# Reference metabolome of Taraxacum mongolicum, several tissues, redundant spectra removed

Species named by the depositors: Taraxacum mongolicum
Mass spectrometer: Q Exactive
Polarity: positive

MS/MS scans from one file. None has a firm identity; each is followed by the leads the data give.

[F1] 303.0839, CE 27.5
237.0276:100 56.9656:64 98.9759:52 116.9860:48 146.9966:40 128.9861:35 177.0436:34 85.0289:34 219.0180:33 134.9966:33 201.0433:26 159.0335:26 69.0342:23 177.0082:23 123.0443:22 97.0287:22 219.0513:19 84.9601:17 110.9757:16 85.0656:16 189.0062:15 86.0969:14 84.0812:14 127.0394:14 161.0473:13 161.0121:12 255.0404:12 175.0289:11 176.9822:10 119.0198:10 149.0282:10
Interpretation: Low-mass fragments fit 127.0394 C6H7O3+, 123.0443 C7H7O2+, 97.0287 C5H5O2+, 86.0969 C5H12N+, 85.0289 C4H5O2+, 84.0812 C5H10N+.

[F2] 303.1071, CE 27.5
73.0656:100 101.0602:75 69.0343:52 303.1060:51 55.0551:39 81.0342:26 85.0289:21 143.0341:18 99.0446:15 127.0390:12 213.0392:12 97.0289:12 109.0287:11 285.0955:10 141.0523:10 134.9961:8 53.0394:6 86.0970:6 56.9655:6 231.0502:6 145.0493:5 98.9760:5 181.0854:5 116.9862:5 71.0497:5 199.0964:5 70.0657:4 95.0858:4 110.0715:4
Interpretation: Low-mass fragments fit 143.0341 C6H7O4+, 127.0390 C6H7O3+, 109.0287 C6H5O2+, 101.0602 C5H9O2+, 99.0446 C5H7O2+, 97.0289 C5H5O2+, 86.0970 C5H12N+, 85.0289 C4H5O2+.

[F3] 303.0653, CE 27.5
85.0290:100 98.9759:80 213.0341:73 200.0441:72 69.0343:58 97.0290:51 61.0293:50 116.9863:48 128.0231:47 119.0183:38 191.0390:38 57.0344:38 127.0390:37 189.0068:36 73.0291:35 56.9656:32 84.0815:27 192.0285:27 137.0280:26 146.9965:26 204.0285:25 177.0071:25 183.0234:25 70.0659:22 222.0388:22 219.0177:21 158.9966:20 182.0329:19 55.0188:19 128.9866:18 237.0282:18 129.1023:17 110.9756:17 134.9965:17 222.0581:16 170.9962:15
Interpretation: Low-mass fragments fit 129.1023 C6H13N2O+, 127.0390 C6H7O3+, 97.0290 C5H5O2+, 85.0290 C4H5O2+.

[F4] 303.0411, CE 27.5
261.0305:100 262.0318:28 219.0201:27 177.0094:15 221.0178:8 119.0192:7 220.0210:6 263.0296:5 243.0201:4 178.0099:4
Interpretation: Neutral losses: C2H2O to 261.0305. Ranked ion formulas (unconfirmed): C14H8FN2O5+ (score 0.11, explains 51%).

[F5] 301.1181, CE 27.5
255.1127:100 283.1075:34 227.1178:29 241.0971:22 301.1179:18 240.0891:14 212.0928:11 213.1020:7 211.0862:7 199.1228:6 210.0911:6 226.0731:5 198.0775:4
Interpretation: Likely formula C16H16N2O4 ([M+H]+, ion C16H17N2O4+). Confidence 0.90.
Assigned peaks: 301.1179: precursor; 283.1075: C16H15N2O3+ loss of H2O; 255.1127: C15H15N2O2+ loss of CH2O2; 241.0971: C14H13N2O2+ loss of C2H4O2; 240.0891: C14H12N2O2+•; 227.1178: C14H15N2O+ loss of C2H2O3; 213.1020: C13H13N2O+ loss of C3H4O3; 212.0928: C10H14NO4+ loss of C6H3N; 211.0862: C13H11N2O+ loss of C3H6O3; 210.0911: C14H12NO+ loss of C2H5NO3; 199.1228: C13H15N2+ loss of C3H2O4; 198.0775: C9H12NO4+ loss of C7H5N

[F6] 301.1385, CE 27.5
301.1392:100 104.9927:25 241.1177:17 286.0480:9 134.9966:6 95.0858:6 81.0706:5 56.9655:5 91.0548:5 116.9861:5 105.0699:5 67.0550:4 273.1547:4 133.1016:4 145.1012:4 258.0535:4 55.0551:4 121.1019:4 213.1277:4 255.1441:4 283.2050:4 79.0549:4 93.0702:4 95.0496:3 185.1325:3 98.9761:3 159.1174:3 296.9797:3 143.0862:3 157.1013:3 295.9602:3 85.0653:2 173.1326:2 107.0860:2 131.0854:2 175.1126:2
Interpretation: Neutral losses: C2H4O2 to 241.1177. Low-mass fragments fit 173.1326 C13H17+, 159.1174 C12H15+, 157.1013 C12H13+, 145.1012 C11H13+, 143.0862 C11H11+, 133.1016 C10H13+, 131.0854 C10H11+, 121.1019 C9H13+, 107.0860 C8H11+, 105.0699 C8H9+, 95.0858 C7H11+, 95.0496 C6H7O+, 93.0702 C7H9+, 91.0548 C7H7+, 85.0653 C5H9O+.

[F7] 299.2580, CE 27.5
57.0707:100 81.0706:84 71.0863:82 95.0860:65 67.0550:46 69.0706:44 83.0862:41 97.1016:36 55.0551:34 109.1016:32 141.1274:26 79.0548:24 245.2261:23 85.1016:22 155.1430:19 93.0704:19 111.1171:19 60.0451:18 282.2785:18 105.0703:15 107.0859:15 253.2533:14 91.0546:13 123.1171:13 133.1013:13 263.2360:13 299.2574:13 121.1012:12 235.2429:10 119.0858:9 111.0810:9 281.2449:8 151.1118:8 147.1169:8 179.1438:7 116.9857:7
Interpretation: Likely formula C18H34O3 ([M+H]+, ion C18H35O3+). Confidence 0.83.
Assigned peaks: 299.2574: precursor; 253.2533: C17H33O+ loss of CH2O2; 245.2261: C18H29+ loss of 3 H2O; 235.2429: C17H31+ loss of CH2O2 + H2O; 155.1430: C10H19O+ loss of C8H16O2; 151.1118: C10H15O+ loss of C8H20O2; 147.1169: C11H15+ loss of C7H20O3; 141.1274: C9H17O+ loss of C9H18O2; 133.1013: C10H13+ loss of C8H22O3; 123.1171: C9H15+ loss of C9H20O3; 121.1012: C9H13+ loss of C9H22O3; 119.0858: C9H11+ loss of C9H24O3; 111.1171: C8H15+ loss of C10H20O3; 111.0810: C7H11O+ loss of C11H24O2; 109.1016: C8H13+ loss of C10H22O3; 107.0859: C8H11+ loss of C10H24O3; 105.0703: C8H9+ loss of C10H26O3; 97.1016: C7H13+; 95.0860: C7H11+; 93.0704: C7H9+; 91.0546: C7H7+; 85.1016: C6H13+; 83.0862: C6H11+; 81.0706: C6H9+; 79.0548: C6H7+; 71.0863: C5H11+; 69.0706: C5H9+; 67.0550: C5H7+; 57.0707: C4H9+; 55.0551: C4H7+
Candidates for C18H34O3 [M+H]+, with the chance of each: 9-Oxooctadecanoic acid, CCCCCCCCCC(=O)CCCCCCCC(=O)O 46%; 10-Oxooctadecanoic acid, CCCCCCCCC(=O)CCCCCCCCC(=O)O 5%; FA 18:1+1O, CCCCCCCCC1OC1CCCCCCCC(=O)O 4%; none of these 45%

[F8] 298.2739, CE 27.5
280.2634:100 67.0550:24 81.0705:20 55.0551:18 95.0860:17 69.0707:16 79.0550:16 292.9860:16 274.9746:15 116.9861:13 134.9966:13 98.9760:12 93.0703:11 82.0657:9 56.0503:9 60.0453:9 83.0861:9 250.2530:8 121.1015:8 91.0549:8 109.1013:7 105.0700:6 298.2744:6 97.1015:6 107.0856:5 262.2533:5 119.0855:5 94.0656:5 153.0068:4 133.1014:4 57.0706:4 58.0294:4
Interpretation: Likely formula C18H35NO2 ([M+H]+, ion C18H36NO2+). Confidence 0.74.
Assigned peaks: 298.2744: precursor; 280.2634: C18H34NO+ loss of H2O; 262.2533: C18H32N+ loss of 2 H2O; 250.2530: C17H32N+ loss of CH4O2; 133.1014: C10H13+ loss of C8H23NO2; 121.1015: C9H13+ loss of C9H23NO2; 119.0855: C9H11+ loss of C9H25NO2; 109.1013: C8H13+ loss of C10H23NO2; 107.0856: C8H11+ loss of C10H25NO2; 105.0700: C8H9+ loss of C10H27NO2; 97.1015: C7H13+; 95.0860: C7H11+; 94.0656: C6H8N+; 93.0703: C7H9+; 91.0549: C7H7+; 83.0861: C6H11+; 82.0657: C5H8N+; 81.0705: C6H9+; 79.0550: C6H7+; 69.0707: C5H9+; 67.0550: C5H7+; 60.0453: C2H6NO+; 58.0294: C2H4NO+; 57.0706: C4H9+; 56.0503: C3H6N+; 55.0551: C4H7+

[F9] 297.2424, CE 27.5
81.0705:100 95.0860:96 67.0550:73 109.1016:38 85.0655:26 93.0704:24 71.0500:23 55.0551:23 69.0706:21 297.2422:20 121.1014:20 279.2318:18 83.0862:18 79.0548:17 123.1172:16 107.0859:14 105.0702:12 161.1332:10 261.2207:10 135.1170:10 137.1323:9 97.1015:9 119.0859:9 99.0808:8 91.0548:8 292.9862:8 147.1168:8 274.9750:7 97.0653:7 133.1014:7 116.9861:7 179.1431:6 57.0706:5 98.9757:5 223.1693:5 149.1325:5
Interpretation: A weak lead: FA 18:1;O2, C18H34O4, [M+H-H2O]+. Confidence 0.55.
Assigned peaks: 297.2422: precursor; 279.2318: C18H31O2+ loss of H2O; 223.1693: C14H23O2+ loss of C4H10O; 179.1431: C12H19O+ loss of C6H14O2; 161.1332: C12H17+ loss of C6H16O3; 149.1325: C11H17+ loss of C7H16O3; 147.1168: C11H15+ loss of C7H18O3; 137.1323: C10H17+ loss of C8H16O3; 135.1170: C10H15+ loss of C8H18O3; 133.1014: C10H13+ loss of C8H20O3; 123.1172: C9H15+ loss of C9H18O3; 121.1014: C9H13+ loss of C9H20O3; 119.0859: C9H11+ loss of C9H22O3; 109.1016: C8H13+ loss of C10H20O3; 107.0859: C8H11+ loss of C10H22O3; 105.0702: C8H9+ loss of C10H24O3; 99.0808: C6H11O+ loss of C12H22O2; 97.1015: C7H13+; 97.0653: C6H9O+; 95.0860: C7H11+; 93.0704: C7H9+; 91.0548: C7H7+; 85.0655: C5H9O+; 83.0862: C6H11+; 81.0705: C6H9+; 79.0548: C6H7+; 71.0500: C4H7O+; 69.0706: C5H9+; 67.0550: C5H7+; 57.0706: C4H9+; 55.0551: C4H7+

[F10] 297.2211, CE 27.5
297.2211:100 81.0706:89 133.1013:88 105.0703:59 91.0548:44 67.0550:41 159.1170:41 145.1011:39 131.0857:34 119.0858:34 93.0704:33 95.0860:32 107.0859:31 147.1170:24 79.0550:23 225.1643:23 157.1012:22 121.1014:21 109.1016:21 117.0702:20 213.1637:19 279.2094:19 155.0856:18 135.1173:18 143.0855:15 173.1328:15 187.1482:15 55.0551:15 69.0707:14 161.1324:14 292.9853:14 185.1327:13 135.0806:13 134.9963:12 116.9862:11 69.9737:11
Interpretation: Ion formula probably C21H29O+. Confidence 0.77.
Assigned peaks: 297.2211: precursor; 225.1643: C17H21+ loss of C4H8O; 213.1637: C16H21+ loss of C5H8O; 187.1482: C14H19+ loss of C7H10O; 185.1327: C14H17+ loss of C7H12O; 173.1328: C13H17+ loss of C8H12O; 161.1324: C12H17+ loss of C9H12O; 159.1170: C12H15+ loss of C9H14O; 157.1012: C12H13+ loss of C9H16O; 155.0856: C12H11+ loss of C9H18O; 147.1170: C11H15+ loss of C10H14O; 145.1011: C11H13+ loss of C10H16O; 143.0855: C11H11+ loss of C10H18O; 135.1173: C10H15+ loss of C11H14O; 135.0806: C9H11O+ loss of C12H18; 133.1013: C10H13+ loss of C11H16O; 131.0857: C10H11+ loss of C11H18O; 121.1014: C9H13+ loss of C12H16O; 119.0858: C9H11+ loss of C12H18O; 117.0702: C9H9+ loss of C12H20O; 109.1016: C8H13+ loss of C13H16O; 107.0859: C8H11+ loss of C13H18O; 105.0703: C8H9+ loss of C13H20O; 95.0860: C7H11+; 93.0704: C7H9+; 91.0548: C7H7+; 81.0706: C6H9+; 79.0550: C6H7+; 69.0707: C5H9+; 67.0550: C5H7+; 55.0551: C4H7+
Candidates for C21H28O [M+H]+, with the chance of each: C#CC1(O)CCC2C3CC=C4C=CCCC4C3CCC21CC 10%; none of these 90%

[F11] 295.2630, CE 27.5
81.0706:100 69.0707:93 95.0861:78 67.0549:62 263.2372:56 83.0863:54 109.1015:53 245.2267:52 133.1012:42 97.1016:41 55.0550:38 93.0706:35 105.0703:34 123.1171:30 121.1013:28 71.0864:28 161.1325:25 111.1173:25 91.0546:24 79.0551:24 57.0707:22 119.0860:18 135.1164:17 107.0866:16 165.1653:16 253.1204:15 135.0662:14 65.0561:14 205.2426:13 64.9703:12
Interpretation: A weak lead: FA 18:1;O methyl ester, C19H36O3, [M+H-H2O]+. Confidence 0.65.
Assigned peaks: 263.2372: C18H31O+ loss of CH4O; 245.2267: C18H29+ loss of CH6O2; 161.1325: C12H17+ loss of C7H18O2; 135.1164: C10H15+ loss of C9H20O2; 133.1012: C10H13+ loss of C9H22O2; 123.1171: C9H15+ loss of C10H20O2; 121.1013: C9H13+ loss of C10H22O2; 119.0860: C9H11+ loss of C10H24O2; 111.1173: C8H15+ loss of C11H20O2; 109.1015: C8H13+ loss of C11H22O2; 107.0866: C8H11+ loss of C11H24O2; 105.0703: C8H9+ loss of C11H26O2; 97.1016: C7H13+ loss of C12H22O2; 95.0861: C7H11+; 93.0706: C7H9+; 91.0546: C7H7+; 83.0863: C6H11+; 81.0706: C6H9+; 79.0551: C6H7+; 71.0864: C5H11+; 69.0707: C5H9+; 67.0549: C5H7+; 57.0707: C4H9+; 55.0550: C4H7+

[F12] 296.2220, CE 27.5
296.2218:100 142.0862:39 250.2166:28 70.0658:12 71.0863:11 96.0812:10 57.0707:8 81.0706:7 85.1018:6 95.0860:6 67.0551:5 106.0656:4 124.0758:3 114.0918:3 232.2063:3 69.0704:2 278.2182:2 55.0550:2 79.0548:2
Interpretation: Likely formula C17H29NO3 ([M+H]+, ion C17H30NO3+). Confidence 0.75.
Assigned peaks: 296.2218: precursor; 250.2166: C16H28NO+ loss of CH2O2; 232.2063: C16H26N+ loss of CH2O2 + H2O; 142.0862: C7H12NO2+ loss of C10H18O; 124.0758: C7H10NO+ loss of C10H20O2; 114.0918: C6H12NO+ loss of C11H18O2; 106.0656: C7H8N+ loss of C10H22O3; 96.0812: C6H10N+; 95.0860: C7H11+; 85.1018: C6H13+; 81.0706: C6H9+; 79.0548: C6H7+; 71.0863: C5H11+; 70.0658: C4H8N+; 69.0704: C5H9+; 67.0551: C5H7+; 57.0707: C4H9+; 55.0550: C4H7+

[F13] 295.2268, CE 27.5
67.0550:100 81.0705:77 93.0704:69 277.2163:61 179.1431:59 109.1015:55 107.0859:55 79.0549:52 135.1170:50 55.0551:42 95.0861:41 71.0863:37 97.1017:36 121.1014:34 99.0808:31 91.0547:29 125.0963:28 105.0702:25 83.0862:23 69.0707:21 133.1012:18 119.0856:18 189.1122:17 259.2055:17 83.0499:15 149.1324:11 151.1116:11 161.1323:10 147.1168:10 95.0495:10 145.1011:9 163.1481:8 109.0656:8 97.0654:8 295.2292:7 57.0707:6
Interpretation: A weak lead: FA 18:3;O, C18H30O3, [M+H]+. Confidence 0.54.
Assigned peaks: 295.2292: precursor; 277.2163: C18H29O2+ loss of H2O; 259.2055: C18H27O+ loss of 2 H2O; 179.1431: C12H19O+ loss of C6H12O2; 163.1481: C12H19+ loss of C6H12O3; 161.1323: C12H17+ loss of C6H14O3; 151.1116: C10H15O+ loss of C8H16O2; 149.1324: C11H17+ loss of C7H14O3; 147.1168: C11H15+ loss of C7H16O3; 145.1011: C11H13+ loss of C7H18O3; 135.1170: C10H15+ loss of C8H16O3; 133.1012: C10H13+ loss of C8H18O3; 125.0963: C8H13O+ loss of C10H18O2; 121.1014: C9H13+ loss of C9H18O3; 119.0856: C9H11+ loss of C9H20O3; 109.1015: C8H13+ loss of C10H18O3; 109.0656: C7H9O+ loss of C11H22O2; 107.0859: C8H11+ loss of C10H20O3; 105.0702: C8H9+ loss of C10H22O3; 99.0808: C6H11O+ loss of C12H20O2; 97.1017: C7H13+ loss of C11H18O3; 97.0654: C6H9O+ loss of C12H22O2; 95.0861: C7H11+; 95.0495: C6H7O+; 93.0704: C7H9+; 91.0547: C7H7+; 83.0862: C6H11+; 83.0499: C5H7O+; 81.0705: C6H9+; 79.0549: C6H7+; 71.0863: C5H11+; 69.0707: C5H9+; 67.0550: C5H7+; 57.0707: C4H9+; 55.0551: C4H7+

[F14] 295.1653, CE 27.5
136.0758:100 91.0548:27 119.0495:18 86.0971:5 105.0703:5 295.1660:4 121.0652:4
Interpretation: Likely H-Tyr-Leu-OH, CC(C)CC(NC(=O)C(N)Cc1ccc(O)cc1)C(=O)O or a close isomer (C15H22N2O4, [M+H]+). Confidence 0.90.
Assigned peaks: 295.1660: precursor; 136.0758: C8H10NO+ loss of C7H13NO3; 121.0652: C8H9O+ loss of C7H14N2O3; 119.0495: C8H7O+ loss of C7H16N2O3; 105.0703: C8H9+ loss of C7H14N2O4; 91.0548: C7H7+; 86.0971: C5H12N+
Candidates for C15H22N2O4 [M+H]+, with the chance of each: H-Tyr-Leu-OH, CC(C)CC(NC(=O)C(N)Cc1ccc(O)cc1)C(=O)O 38%; H-Tyr-Ile-OH, CCC(C)C(NC(=O)C(N)Cc1ccc(O)cc1)C(=O)O 9%; none of these 53%

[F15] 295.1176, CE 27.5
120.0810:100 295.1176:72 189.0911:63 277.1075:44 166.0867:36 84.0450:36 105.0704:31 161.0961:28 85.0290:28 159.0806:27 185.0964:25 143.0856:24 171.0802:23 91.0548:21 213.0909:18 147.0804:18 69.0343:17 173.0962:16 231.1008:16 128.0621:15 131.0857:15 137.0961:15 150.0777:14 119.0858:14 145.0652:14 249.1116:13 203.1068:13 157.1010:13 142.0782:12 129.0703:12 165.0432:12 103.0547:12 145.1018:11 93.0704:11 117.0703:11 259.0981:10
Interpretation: Neutral losses: H2O to 277.1075, 2 H2O to 259.0981, CH2O2 to 249.1116, C6H8O6 to 119.0858. Low-mass fragments fit 166.0867 C9H12NO2+, 161.0961 C11H13O+, 150.0777 C6H8N5+, 147.0804 C10H11O+, 145.1018 C11H13+, 143.0856 C11H11+, 137.0961 C9H13O+, 131.0857 C10H11+, 129.0703 C10H9+, 120.0810 C8H10N+, 119.0858 C9H11+, 117.0703 C9H9+, 105.0704 C8H9+, 103.0547 C8H7+, 93.0704 C7H9+, 91.0548 C7H7+, 85.0290 C4H5O2+, 84.0450 C4H6NO+.
